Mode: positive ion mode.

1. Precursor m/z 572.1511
70.066 ... 106 [C4H8N+]
81.034 ... 292 [C5H5O+]
84.081 ... 35
86.097 ... 22
110.071 ... 30
126.091 ... 45
129.102 ... 29
152.057 ... 1000 [C5H6N5O+]
153.060 ... 22
207.076 ... 24
Interpretation: Tentatively Cc1cn(C2CC(O)C(COP(=O)(O)OC3CC(n4cnc5c(=O)[nH]c(N)nc54)OC3CO)O2)c(=O)[nH]c1=O or a related isomer (C20H26N7O11P, [M+H]+). Eluted at 33 s.
Candidates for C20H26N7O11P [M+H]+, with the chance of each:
- Cc1cn(C2CC(O)C(COP(=O)(O)OC3CC(n4cnc5c(=O)[nH]c(N)nc54)OC3CO)O2)c(=O)[nH]c1=O: 0.15
- Cc1cn(C2CC(OP(=O)(O)OCC3OC(n4cnc5c(=O)[nH]c(N)nc54)CC3O)C(CO)O2)c(=O)[nH]c1=O: 0.13
- not listed: 0.72

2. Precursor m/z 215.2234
60.056 ... 127
70.066 ... 521 [C4H8N+]
72.081 ... 185 [C4H10N+]
84.081 ... 1000 [C5H10N+]
84.960 ... 139
86.097 ... 178 [C5H12N+]
127.123 ... 142 [C7H15N2+]
129.102 ... 168
129.139 ... 132 [C7H17N2+]
175.119 ... 139
Interpretation: Likely formula C11H26N4 ([M+H]+, ion C11H27N4+). Eluted at 46 s.
Candidates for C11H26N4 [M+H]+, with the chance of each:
- 1,4,8,12-tetrazacyclopentadecane, C1CNCCCNCCNCCCNC1: 0.17
- 1,4,7,11-tetrazacyclopentadecane, C1CCNCCNCCNCCCNC1: 0.13
- C=NCCCNCCCCNCCCN: 0.13
- CN1CCCNCCNCCCNCC1: 0.03
- not listed: 0.54

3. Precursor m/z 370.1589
70.065 ... 1000 [C4H8N+]
72.081 ... 321 [C4H10N+]
74.061 ... 287 [C3H8NO+]
84.045 ... 231 [C4H6NO+]
84.081 ... 531 [C5H10N+]
86.097 ... 402 [C5H12N+]
110.071 ... 513 [C5H8N3+]
129.102 ... 393 [C6H13N2O+]
271.090 ... 427 [C9H16N2NaO6+]
370.158 ... 576 [C14H25N3NaO7+ precursor]
Interpretation: Likely formula C14H25N3O7 ([M+Na]+, ion C14H25N3NaO7+). Another ion of the same compound would help confirm this. Eluted at 47 s.

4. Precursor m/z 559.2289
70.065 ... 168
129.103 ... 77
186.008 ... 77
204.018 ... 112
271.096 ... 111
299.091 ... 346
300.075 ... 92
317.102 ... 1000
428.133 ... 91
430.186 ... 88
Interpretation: By mass alone: 129.103 C6H13N2O+, 70.065 C4H8N+. Eluted at 61 s.

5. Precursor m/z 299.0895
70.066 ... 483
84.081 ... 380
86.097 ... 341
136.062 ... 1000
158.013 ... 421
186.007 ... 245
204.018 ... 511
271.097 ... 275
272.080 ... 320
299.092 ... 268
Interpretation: Mass differences fit HCN to 272.080. By mass alone: 136.062 C5H6N5+, 86.097 C5H12N+, 84.081 C5H10N+, 70.066 C4H8N+. Eluted at 64 s.

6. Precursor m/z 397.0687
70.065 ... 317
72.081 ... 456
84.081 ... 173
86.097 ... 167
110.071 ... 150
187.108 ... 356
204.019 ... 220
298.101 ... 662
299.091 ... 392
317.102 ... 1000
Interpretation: Mass differences fit HPO3 to 317.102. By mass alone: 110.071 C5H8N3+, 86.097 C5H12N+, 84.081 C5H10N+, 72.081 C4H10N+, 70.065 C4H8N+. Eluted at 64 s.

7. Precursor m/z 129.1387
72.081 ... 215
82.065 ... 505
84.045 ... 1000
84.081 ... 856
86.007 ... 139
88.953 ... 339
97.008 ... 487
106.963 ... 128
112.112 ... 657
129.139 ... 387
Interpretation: Likely formula C7H16N2 ([M+H]+, ion C7H17N2+). Some main peaks are unassigned, so the spectrum may be mixed. Eluted at 65 s.

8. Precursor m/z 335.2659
70.066 ... 477 [C4H8N+]
72.081 ... 251 [C4H10N+]
84.045 ... 177 [C4H6NO+]
84.081 ... 1000 [C5H10N+]
86.096 ... 305 [C5H12N+]
110.071 ... 188 [C5H8N3+]
112.112 ... 656 [C7H14N+]
129.103 ... 246 [C6H13N2O+]
129.139 ... 765 [C7H17N2+]
335.265 ... 250 [C15H35N4O4+ precursor]
Interpretation: Likely formula C15H34N4O4 ([M+H]+, ion C15H35N4O4+). Eluted at 67 s.
Candidates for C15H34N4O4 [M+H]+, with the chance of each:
- NCCCNCCCCNCCCNC1OCC(O)C(O)C1O (in silico): 0.06
- NCCCNCCCCNCCCNC1OC(CO)C(O)C1O (in silico): 0.06
- not listed: 0.88

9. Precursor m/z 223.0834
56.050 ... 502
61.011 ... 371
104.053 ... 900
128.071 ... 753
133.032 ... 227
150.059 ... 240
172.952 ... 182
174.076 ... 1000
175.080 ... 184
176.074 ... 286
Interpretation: [M+H]+ of C8H15NO4S; best candidate, uncertain: N-lactoyl-Methionine, CSCCC(NC(=O)C(C)O)C(=O)O. Class: Carboxylic acids and derivatives. What was isolated is the M+1 isotope of that ion. Eluted at 76 s.

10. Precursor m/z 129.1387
58.066 ... 98 [C3H8N+]
72.081 ... 260 [C4H10N+]
82.065 ... 418
84.045 ... 633
84.081 ... 642 [C5H10N+]
86.007 ... 100
88.953 ... 339
97.008 ... 392
112.112 ... 1000 [C7H14N+]
129.139 ... 657 [C7H17N2+ precursor]
Interpretation: Likely formula C7H16N2 ([M+H]+, ion C7H17N2+). Eluted at 96 s.

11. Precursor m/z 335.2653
70.066 ... 261 [C4H8N+]
72.081 ... 171 [C4H10N+]
84.081 ... 1000 [C5H10N+]
86.097 ... 156 [C5H12N+]
112.112 ... 852 [C7H14N+]
127.123 ... 148 [C7H15N2+]
129.139 ... 996 [C7H17N2+]
227.224 ... 106 [C12H27N4+]
261.181 ... 125 [C12H25N2O4+]
335.265 ... 380 [C15H35N4O4+ precursor]
Interpretation: Likely formula C15H34N4O4 ([M+H]+, ion C15H35N4O4+). Eluted at 98 s.
Candidates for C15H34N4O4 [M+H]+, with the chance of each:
- NCCCNCCCCNCCCNC1OCC(O)C(O)C1O (in silico): 0.06
- NCCCNCCCCNCCCNC1OC(CO)C(O)C1O (in silico): 0.06
- not listed: 0.88

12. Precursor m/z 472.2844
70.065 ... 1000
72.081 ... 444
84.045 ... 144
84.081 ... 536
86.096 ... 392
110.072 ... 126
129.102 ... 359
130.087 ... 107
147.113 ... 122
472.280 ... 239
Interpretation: By mass alone: 147.113 C6H15N2O2+, 130.087 C6H12NO2+, 129.102 C6H13N2O+, 110.072 C5H8N3+, 86.096 C5H12N+, 84.081 C5H10N+, 84.045 C4H6NO+, 72.081 C4H10N+, 70.065 C4H8N+. Formula candidates: C23H42N3O5S+ (score 0.43, explains 100%). Eluted at 123 s.

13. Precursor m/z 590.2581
70.066 ... 1000 [C4H8N+]
72.081 ... 261 [C4H10N+]
74.060 ... 142 [C3H8NO+]
84.045 ... 182 [C4H6NO+]
84.081 ... 416 [C5H10N+]
86.097 ... 316 [C5H12N+]
101.071 ... 126 [C4H9N2O+]
102.055 ... 181 [C4H8NO2+]
110.071 ... 596 [C5H8N3+]
129.102 ... 387 [C6H13N2O+]
Interpretation: Likely formula C26H35N7O9 ([M+H]+, ion C26H36N7O9+). Eluted at 139 s.
Candidates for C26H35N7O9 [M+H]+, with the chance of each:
- CC(NC(=O)C(NC(=O)C(N)CC(=O)O)C(C)O)C(=O)NC(Cc1cnc[nH]1)C(=O)NC(Cc1ccccc1)C(=O)O (in silico): 0.04
- CC(NC(=O)C(CCC(=O)O)NC(=O)C(N)CO)C(=O)NC(Cc1cnc[nH]1)C(=O)NC(Cc1ccccc1)C(=O)O (in silico): 0.03
- CC(NC(=O)C(CO)NC(=O)C(N)CCC(=O)O)C(=O)NC(Cc1cnc[nH]1)C(=O)NC(Cc1ccccc1)C(=O)O (in silico): 0.03
- not listed: 0.90

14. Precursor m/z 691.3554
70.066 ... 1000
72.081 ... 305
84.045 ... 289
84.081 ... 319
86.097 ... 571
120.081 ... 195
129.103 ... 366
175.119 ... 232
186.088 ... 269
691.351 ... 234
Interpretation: By mass alone: 129.103 C6H13N2O+, 120.081 C8H10N+, 86.097 C5H12N+, 84.081 C5H10N+, 84.045 C4H6NO+, 72.081 C4H10N+, 70.066 C4H8N+. Eluted at 144 s.

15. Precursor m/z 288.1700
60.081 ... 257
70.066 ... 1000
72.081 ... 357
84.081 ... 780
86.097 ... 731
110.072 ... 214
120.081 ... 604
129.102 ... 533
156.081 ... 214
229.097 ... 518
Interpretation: Mass differences fit C3H9N to 229.097. By mass alone: 156.081 C11H10N+, 129.102 C6H13N2O+, 120.081 C8H10N+, 110.072 C5H8N3+, 86.097 C5H12N+, 84.081 C5H10N+, 72.081 C4H10N+, 70.066 C4H8N+, 60.081 C3H10N+. Formula candidates: C16H22N3O2+ (score 0.31, explains 96%). Eluted at 151 s.

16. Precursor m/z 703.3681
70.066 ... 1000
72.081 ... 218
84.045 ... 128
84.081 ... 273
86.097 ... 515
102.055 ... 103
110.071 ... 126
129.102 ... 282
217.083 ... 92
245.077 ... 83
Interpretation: By mass alone: 129.102 C6H13N2O+, 110.071 C5H8N3+, 102.055 C4H8NO2+, 86.097 C5H12N+, 84.081 C5H10N+, 84.045 C4H6NO+, 72.081 C4H10N+, 70.066 C4H8N+. Eluted at 187 s.

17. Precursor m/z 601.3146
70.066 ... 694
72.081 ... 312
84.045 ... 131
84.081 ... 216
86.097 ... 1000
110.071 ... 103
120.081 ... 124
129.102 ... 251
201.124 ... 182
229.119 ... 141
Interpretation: By mass alone: 129.102 C6H13N2O+, 120.081 C8H10N+, 110.071 C5H8N3+, 86.097 C5H12N+, 84.081 C5H10N+, 84.045 C4H6NO+, 72.081 C4H10N+, 70.066 C4H8N+. Formula candidates: C21H45N8O12+ (score 0.09, explains 97%). Eluted at 198 s.

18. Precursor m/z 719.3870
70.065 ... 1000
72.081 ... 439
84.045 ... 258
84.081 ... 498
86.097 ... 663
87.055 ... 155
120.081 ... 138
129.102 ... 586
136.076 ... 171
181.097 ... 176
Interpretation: By mass alone: 136.076 C8H10NO+, 129.102 C6H13N2O+, 120.081 C8H10N+, 87.055 C3H7N2O+, 86.097 C5H12N+, 84.081 C5H10N+, 84.045 C4H6NO+, 72.081 C4H10N+, 70.065 C4H8N+. Eluted at 213 s.

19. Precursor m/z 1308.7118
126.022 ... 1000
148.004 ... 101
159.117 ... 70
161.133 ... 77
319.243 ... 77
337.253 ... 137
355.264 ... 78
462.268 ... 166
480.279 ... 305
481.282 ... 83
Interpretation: By mass alone: 161.133 C12H17+, 159.117 C12H15+. Eluted at 222 s.

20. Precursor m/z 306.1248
67.055 ... 228 [C5H7+]
69.070 ... 220 [C5H9+]
81.070 ... 448 [C6H9+]
95.086 ... 417 [C7H11+]
105.070 ... 307 [C8H9+]
159.117 ... 226 [C12H15+]
180.102 ... 450 [C10H14NO2+]
197.952 ... 1000
215.963 ... 670
277.109 ... 331
Interpretation: Best ion formula, uncertain: C15H17FN3O3+. A better scan would help confirm this. Eluted at 224 s.
Candidates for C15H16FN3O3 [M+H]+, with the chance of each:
- 1-(2-fluorophenyl)-4-[(5-nitrofuran-2-yl)methyl]piperazine, O=[N+]([O-])c1ccc(CN2CCN(c3ccccc3F)CC2)o1: 0.34
- 1-(4-fluorophenyl)-4-[(5-nitrofuran-2-yl)methyl]piperazine, O=[N+]([O-])c1ccc(CN2CCN(c3ccc(F)cc3)CC2)o1: 0.04
- not listed: 0.62

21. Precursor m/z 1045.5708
70.065 ... 379 [C4H8N+]
84.081 ... 707 [C5H10N+]
86.097 ... 442 [C5H12N+]
126.022 ... 698 [C2H8NO3S+]
129.102 ... 704 [C6H13N2O+]
253.195 ... 417 [C19H25+]
255.211 ... 421 [C19H27+]
335.237 ... 414
478.263 ... 1000 [C26H40NO5S+]
496.274 ... 389
Interpretation: Best ion formula, uncertain: C52H89N2O15S2+. Another ion of the same compound would help confirm this. Eluted at 229 s.

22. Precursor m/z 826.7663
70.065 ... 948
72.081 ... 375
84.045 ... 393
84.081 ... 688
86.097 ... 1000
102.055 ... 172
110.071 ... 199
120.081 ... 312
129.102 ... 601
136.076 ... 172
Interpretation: By mass alone: 136.076 C8H10NO+, 129.102 C6H13N2O+, 120.081 C8H10N+, 110.071 C5H8N3+, 102.055 C4H8NO2+, 86.097 C5H12N+, 84.081 C5H10N+, 84.045 C4H6NO+, 72.081 C4H10N+, 70.065 C4H8N+. Eluted at 232 s.

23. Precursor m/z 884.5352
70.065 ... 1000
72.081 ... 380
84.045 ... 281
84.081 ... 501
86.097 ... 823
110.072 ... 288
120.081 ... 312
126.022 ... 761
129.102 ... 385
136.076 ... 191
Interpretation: By mass alone: 136.076 C8H10NO+, 129.102 C6H13N2O+, 120.081 C8H10N+, 86.097 C5H12N+, 84.081 C5H10N+, 84.045 C4H6NO+, 72.081 C4H10N+, 70.065 C4H8N+. Eluted at 235 s.

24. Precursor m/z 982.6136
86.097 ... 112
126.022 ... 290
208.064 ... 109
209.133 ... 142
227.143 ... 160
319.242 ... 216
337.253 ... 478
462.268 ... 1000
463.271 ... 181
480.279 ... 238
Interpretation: By mass alone: 86.097 C5H12N+. Eluted at 250 s.

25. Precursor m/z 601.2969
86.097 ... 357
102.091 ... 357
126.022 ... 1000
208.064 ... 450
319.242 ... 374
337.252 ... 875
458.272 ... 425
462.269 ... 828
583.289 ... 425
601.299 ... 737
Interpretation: Mass differences fit H2O to 583.289. Formula candidates: C28H45N2O12+ (score 0.75, explains 93%). Under C28H45N2O12+: fragment formulas: 583.289 C28H43N2O11+, 462.269 C22H40NO9+, 337.252 C24H33O+, 319.242 C24H31+, 102.091 C5H12NO+, 86.097 C5H12N+. Eluted at 253 s.

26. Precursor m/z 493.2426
85.029 ... 91 [C4H5O2+]
97.065 ... 1000 [C6H9O+]
109.065 ... 706 [C7H9O+]
113.023 ... 69 [C5H5O3+]
123.081 ... 76 [C8H11O+]
253.195 ... 181 [C19H25+]
271.206 ... 213 [C19H27O+]
299.201 ... 150 [C20H27O2+]
317.211 ... 371 [C20H29O3+]
493.243 ... 354 [C26H37O9+ precursor]
Interpretation: Likely formula C26H36O9 ([M+H]+, ion C26H37O9+). Eluted at 255 s.
Candidates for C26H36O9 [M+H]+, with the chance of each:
- CC(=O)OCOC(=O)C(O)COC(=O)OC1CCC2C3CCC4=CC(=O)CCC4(C)C3CCC12C: 0.23
- CC12CCC(=O)C=C1CCC1C2C(O)CC2(C)C1CCC2(O)C(=O)COC(=O)CCC(O)C(=O)O: 0.04
- not listed: 0.73

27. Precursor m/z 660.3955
70.065 ... 630 [C4H8N+]
72.081 ... 414 [C4H10N+]
84.081 ... 375 [C5H10N+]
86.097 ... 593 [C5H12N+]
110.072 ... 264 [C5H8N3+]
120.081 ... 227 [C8H10N+]
129.103 ... 251 [C6H13N2O+]
159.117 ... 217 [C12H15+]
413.305 ... 1000
431.316 ... 921
Interpretation: Best ion formula, uncertain: C29H54N7O10+. This spectrum alone may not be enough to confirm it. Eluted at 261 s.

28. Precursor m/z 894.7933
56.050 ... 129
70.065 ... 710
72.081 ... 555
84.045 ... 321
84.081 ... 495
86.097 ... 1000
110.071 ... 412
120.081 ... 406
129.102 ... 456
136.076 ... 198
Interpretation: By mass alone: 136.076 C8H10NO+, 129.102 C6H13N2O+, 120.081 C8H10N+, 110.071 C5H8N3+, 86.097 C5H12N+, 84.081 C5H10N+, 84.045 C4H6NO+, 72.081 C4H10N+, 70.065 C4H8N+, 56.050 C3H6N+. Eluted at 264 s.

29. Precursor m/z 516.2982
95.086 ... 381 [C7H11+]
126.022 ... 571 [C2H8NO3S+]
159.117 ... 206 [C12H15+]
253.195 ... 237 [C19H25+]
271.205 ... 204 [C19H27O+]
337.253 ... 377 [C24H33O+]
347.274 ... 1000
365.284 ... 958
383.295 ... 267
462.267 ... 565 [C26H40NO4S+]
Interpretation: Ion formula C26H46NO7S+; adduct and structure open. Eluted at 267 s.

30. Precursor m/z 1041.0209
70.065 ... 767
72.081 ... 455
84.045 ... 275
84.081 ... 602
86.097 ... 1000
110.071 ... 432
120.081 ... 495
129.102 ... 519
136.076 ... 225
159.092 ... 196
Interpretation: By mass alone: 159.092 C10H11N2+, 136.076 C8H10NO+, 129.102 C6H13N2O+, 120.081 C8H10N+, 110.071 C5H8N3+, 86.097 C5H12N+, 84.081 C5H10N+, 84.045 C4H6NO+, 72.081 C4H10N+, 70.065 C4H8N+. Eluted at 267 s.

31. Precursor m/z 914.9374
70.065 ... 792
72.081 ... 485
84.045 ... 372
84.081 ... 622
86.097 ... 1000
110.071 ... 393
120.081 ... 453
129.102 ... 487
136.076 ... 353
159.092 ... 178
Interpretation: By mass alone: 159.092 C10H11N2+, 136.076 C8H10NO+, 129.102 C6H13N2O+, 120.081 C8H10N+, 110.071 C5H8N3+, 86.097 C5H12N+, 84.081 C5H10N+, 84.045 C4H6NO+, 72.081 C4H10N+, 70.065 C4H8N+. Eluted at 269 s.

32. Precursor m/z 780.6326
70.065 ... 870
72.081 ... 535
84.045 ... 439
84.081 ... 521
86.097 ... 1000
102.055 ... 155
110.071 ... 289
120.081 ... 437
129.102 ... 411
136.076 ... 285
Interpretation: By mass alone: 136.076 C8H10NO+, 129.102 C6H13N2O+, 120.081 C8H10N+, 110.071 C5H8N3+, 102.055 C4H8NO2+, 86.097 C5H12N+, 84.081 C5H10N+, 84.045 C4H6NO+, 72.081 C4H10N+, 70.065 C4H8N+. Eluted at 269 s.

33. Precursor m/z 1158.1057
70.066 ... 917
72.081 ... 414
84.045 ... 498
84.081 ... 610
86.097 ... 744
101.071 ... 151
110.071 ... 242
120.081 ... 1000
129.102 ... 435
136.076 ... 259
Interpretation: By mass alone: 136.076 C8H10NO+, 129.102 C6H13N2O+, 120.081 C8H10N+, 110.071 C5H8N3+, 101.071 C4H9N2O+, 86.097 C5H12N+, 84.081 C5H10N+, 84.045 C4H6NO+, 72.081 C4H10N+, 70.066 C4H8N+. Eluted at 272 s.

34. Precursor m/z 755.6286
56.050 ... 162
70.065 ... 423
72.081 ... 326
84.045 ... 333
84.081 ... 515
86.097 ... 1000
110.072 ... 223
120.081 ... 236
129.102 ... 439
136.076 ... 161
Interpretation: By mass alone: 136.076 C8H10NO+, 129.102 C6H13N2O+, 120.081 C8H10N+, 110.072 C5H8N3+, 86.097 C5H12N+, 84.081 C5H10N+, 84.045 C4H6NO+, 72.081 C4H10N+, 70.065 C4H8N+, 56.050 C3H6N+. Formula candidates: C47H83N2O5+ (score 0.18, explains 89%). Eluted at 273 s.
